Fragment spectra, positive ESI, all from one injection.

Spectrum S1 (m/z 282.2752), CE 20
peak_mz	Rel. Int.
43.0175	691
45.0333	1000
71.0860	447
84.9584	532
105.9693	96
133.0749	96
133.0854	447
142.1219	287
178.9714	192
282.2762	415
Best ion formula, uncertain: C18H36NO+. A better scan would help confirm this. (p = 0.85) The spectrum may be mixed. RT = 21.7 min.
Fragment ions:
  m/z 43.0175 C2H3O+
  m/z 45.0333 C2H5O+
  m/z 142.1219 C8H16NO+
  m/z 282.2762 C18H36NO+ (precursor)

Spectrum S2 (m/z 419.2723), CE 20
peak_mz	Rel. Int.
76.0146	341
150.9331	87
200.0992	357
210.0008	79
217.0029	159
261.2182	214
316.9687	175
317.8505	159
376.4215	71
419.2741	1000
Best ion formula, uncertain: C23H40NaO5+. This ion alone may not settle the call. RT = 21.7 min

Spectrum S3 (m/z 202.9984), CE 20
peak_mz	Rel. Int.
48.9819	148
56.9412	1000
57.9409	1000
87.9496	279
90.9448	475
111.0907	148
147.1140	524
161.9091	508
Likely inorganic or metal-containing ion. (p = 0.65). RT = 21.7 min

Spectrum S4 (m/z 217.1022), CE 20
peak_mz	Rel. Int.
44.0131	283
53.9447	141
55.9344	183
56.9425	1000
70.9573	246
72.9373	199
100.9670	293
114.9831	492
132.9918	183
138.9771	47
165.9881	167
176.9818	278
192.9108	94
Likely inorganic or metal-containing ion. A better scan would help confirm this. (p = 0.78). RT = 21.7 min

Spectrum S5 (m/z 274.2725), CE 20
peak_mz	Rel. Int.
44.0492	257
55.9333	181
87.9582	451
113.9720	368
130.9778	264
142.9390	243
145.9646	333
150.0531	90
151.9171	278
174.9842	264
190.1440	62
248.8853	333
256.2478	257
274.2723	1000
Best ion formula, uncertain: C16H36NO2+. A better scan would help confirm this. Much of the strong signal is not assigned to this ion. RT = 21.7 min

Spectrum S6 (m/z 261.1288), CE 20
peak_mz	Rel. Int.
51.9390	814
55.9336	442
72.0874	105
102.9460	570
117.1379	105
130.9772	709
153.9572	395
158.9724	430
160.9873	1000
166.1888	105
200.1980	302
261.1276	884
Best ion formula, uncertain: C10H22NaO6+. This ion alone may not settle the call. Much of the strong signal is not assigned to this ion. RT = 21.7 min

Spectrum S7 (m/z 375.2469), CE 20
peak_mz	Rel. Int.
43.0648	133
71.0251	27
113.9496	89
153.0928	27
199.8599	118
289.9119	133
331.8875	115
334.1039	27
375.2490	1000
Best ion formula, uncertain: C21H36NaO4+. This ion alone may not settle the call. RT = 21.7 min

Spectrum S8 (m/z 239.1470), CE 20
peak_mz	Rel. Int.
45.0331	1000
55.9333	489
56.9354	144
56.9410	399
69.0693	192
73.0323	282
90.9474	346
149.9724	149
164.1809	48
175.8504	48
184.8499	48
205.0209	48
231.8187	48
The ion is C10H23O6+. A better scan would help confirm this. Much of the strong signal is not assigned to this ion. RT = 21.7 min

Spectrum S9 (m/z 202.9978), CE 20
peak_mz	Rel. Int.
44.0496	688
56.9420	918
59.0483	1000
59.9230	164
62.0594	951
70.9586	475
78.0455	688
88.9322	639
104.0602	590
Likely inorganic or metal-containing ion. A better scan would help confirm this. (p = 0.78). RT = 21.7 min

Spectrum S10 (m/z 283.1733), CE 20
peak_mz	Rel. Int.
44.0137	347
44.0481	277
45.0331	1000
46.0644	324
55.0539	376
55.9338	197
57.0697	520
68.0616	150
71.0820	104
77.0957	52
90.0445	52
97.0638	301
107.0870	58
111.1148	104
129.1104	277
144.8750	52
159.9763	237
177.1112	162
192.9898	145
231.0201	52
Small ions: 97.0638 C6H9O+, 57.0697 C4H9+, 55.0539 C4H7+, 46.0644 C2H8N+, 45.0331 C2H5O+. Formula candidates: C13H23N4O3+ 0.14. RT = 21.7 min

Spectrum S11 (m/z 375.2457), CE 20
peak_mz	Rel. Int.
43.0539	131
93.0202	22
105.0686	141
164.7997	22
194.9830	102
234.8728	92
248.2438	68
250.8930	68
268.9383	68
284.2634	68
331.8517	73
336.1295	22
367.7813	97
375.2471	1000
Small ions: 105.0686 C8H9+, 43.0539 C3H7+. RT = 21.7 min

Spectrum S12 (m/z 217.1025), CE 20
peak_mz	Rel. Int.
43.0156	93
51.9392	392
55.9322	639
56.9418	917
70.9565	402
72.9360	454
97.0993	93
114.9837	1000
Likely inorganic or metal-containing ion. (p = 0.80). RT = 21.7 min

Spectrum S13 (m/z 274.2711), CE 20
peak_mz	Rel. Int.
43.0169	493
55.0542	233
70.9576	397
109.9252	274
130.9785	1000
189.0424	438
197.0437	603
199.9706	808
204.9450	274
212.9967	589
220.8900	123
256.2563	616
Best ion formula, uncertain: C16H36NO2+. A better scan would help confirm this. Much of the strong signal is not assigned to this ion. RT = 21.7 min

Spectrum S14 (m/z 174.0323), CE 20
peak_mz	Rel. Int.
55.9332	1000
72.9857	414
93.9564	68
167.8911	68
Likely inorganic or metal-containing ion. (p = 0.65). RT = 21.7 min

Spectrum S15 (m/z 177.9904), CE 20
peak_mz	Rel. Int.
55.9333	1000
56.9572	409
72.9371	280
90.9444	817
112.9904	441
Likely inorganic or metal-containing ion. (p = 0.65). RT = 21.7 min

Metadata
Species: Homo sapiens
Acquired on: Bruker TIMS tof MS
Material: urine
Extract: FASP residue (concentrate)
This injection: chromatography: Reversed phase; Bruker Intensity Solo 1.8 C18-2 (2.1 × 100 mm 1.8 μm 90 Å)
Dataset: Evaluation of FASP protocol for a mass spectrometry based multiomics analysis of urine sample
